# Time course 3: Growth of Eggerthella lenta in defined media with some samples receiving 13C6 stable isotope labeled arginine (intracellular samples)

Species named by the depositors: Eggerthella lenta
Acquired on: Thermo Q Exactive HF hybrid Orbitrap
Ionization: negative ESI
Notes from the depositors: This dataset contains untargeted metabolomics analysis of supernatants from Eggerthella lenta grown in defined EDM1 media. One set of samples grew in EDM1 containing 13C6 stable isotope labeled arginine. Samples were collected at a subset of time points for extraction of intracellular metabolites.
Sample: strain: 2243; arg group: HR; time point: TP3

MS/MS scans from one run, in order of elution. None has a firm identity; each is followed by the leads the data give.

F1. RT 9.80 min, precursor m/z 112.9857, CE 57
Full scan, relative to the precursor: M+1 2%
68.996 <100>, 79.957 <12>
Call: [M-H]- of C2HF3O2, probably Trifluoroacetic acid, O=C(O)C(F)(F)F. Class: Carboxylic acids and derivatives.
Fragment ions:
- m/z 68.996 CF3- (loss of CO2)
Possible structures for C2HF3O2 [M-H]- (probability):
- Trifluoroacetic acid, O=C(O)C(F)(F)F (0.80)
- none of these (0.20)

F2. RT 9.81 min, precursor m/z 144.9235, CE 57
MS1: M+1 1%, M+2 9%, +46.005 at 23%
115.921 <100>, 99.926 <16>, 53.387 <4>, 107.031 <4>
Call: Reads as inorganic or metal-containing ion. This scan alone may not settle the call.

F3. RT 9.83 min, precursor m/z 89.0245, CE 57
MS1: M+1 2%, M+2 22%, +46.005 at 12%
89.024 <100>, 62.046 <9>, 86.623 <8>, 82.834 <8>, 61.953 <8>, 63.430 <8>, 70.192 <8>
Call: Best ion formula, uncertain: C3H5O3-. This scan alone may not settle the call.
